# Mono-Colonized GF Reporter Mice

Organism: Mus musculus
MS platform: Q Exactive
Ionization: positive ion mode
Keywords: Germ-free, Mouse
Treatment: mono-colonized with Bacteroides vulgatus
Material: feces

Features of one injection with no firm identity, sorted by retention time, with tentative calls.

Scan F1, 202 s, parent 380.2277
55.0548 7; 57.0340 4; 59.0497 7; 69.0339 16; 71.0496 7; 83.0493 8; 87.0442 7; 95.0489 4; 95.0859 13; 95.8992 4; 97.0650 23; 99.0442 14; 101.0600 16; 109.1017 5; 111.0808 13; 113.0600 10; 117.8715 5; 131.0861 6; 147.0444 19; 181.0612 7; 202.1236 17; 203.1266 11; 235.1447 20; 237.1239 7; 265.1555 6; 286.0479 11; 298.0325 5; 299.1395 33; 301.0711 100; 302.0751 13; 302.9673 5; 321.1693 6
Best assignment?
Ion formula probably C17H34NO8+. This scan alone may not settle the call. Some main peaks are unassigned, so the spectrum may be mixed.

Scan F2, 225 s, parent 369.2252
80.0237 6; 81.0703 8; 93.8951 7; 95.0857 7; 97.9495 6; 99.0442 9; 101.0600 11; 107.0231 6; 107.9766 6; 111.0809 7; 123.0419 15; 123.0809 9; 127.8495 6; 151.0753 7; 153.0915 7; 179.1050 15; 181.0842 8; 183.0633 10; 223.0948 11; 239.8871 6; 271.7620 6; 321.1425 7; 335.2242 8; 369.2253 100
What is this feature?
Ion formula probably C18H34NaO6+.
Peaks: m/z 369.2253 C18H34NaO6+ precursor | m/z 223.0948 C10H16NaO4+ (loss of C8H18O2) | m/z 183.0633 C7H12NaO4+ (loss of C11H22O2) | m/z 181.0842 C8H14NaO3+ (loss of C10H20O3) | m/z 179.1050 C9H16NaO2+ (loss of C9H18O4) | m/z 153.0915 C9H13O2+ | m/z 151.0753 C9H11O2+ | m/z 123.0809 C8H11O+ | m/z 123.0419 C5H8NaO2+ | m/z 111.0809 C7H11O+ | m/z 101.0600 C5H9O2+ | m/z 99.0442 C5H7O2+ | m/z 95.0857 C7H11+ | m/z 81.0703 C6H9+
Chance of each structure for C18H34O6 [M+Na]+: 36% Sorbitan monolaurate, CCCCCCCCCCCC(=O)OCC(O)C1OCC(O)C1O | 64% none of these

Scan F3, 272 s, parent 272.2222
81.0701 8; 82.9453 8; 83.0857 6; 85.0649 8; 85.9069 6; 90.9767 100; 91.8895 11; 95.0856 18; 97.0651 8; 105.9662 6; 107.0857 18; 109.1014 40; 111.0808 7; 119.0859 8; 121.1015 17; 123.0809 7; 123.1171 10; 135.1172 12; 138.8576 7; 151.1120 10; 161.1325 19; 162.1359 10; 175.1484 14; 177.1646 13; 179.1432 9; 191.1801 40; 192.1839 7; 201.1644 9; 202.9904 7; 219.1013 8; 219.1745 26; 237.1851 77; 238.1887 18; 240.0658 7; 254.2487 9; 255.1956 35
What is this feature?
Ion C15H30NO3+, likely [M+NH4]+ of C15H26O3; structure open.
Peaks: m/z 255.1956 C15H27O3+ (loss of NH3) | m/z 237.1851 C15H25O2+ (loss of H2O + NH3) | m/z 219.1745 C15H23O+ (loss of 2 H2O + NH3) | m/z 201.1644 C15H21+ (loss of H9NO3) | m/z 191.1801 C14H23+ (loss of CH7NO3) | m/z 179.1432 C12H19O+ (loss of C3H11NO2) | m/z 177.1646 C13H21+ (loss of C2H9NO3) | m/z 175.1484 C13H19+ (loss of C2H11NO3) | m/z 161.1325 C12H17+ (loss of C3H13NO3) | m/z 135.1172 C10H15+ (loss of C5H15NO3) | m/z 123.1171 C9H15+ (loss of C6H15NO3) | m/z 123.0809 C8H11O+ (loss of C7H19NO2) | m/z 121.1015 C9H13+ (loss of C6H17NO3) | m/z 119.0859 C9H11+ (loss of C6H19NO3) | m/z 111.0808 C7H11O+ (loss of C8H19NO2) | m/z 109.1014 C8H13+ (loss of C7H17NO3) | m/z 107.0857 C8H11+ (loss of C7H19NO3) | m/z 97.0651 C6H9O+ (loss of C9H21NO2) | m/z 95.0856 C7H11+ (loss of C8H19NO3) | m/z 85.0649 C5H9O+ (loss of C10H21NO2) | m/z 83.0857 C6H11+ (loss of C9H19NO3) | m/z 81.0701 C6H9+ (loss of C9H21NO3)

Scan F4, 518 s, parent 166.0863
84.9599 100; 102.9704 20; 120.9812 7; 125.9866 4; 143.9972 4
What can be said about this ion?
Ion formula C9H12NO2+; adduct and structure open. Some main peaks are unassigned, so the spectrum may be mixed.
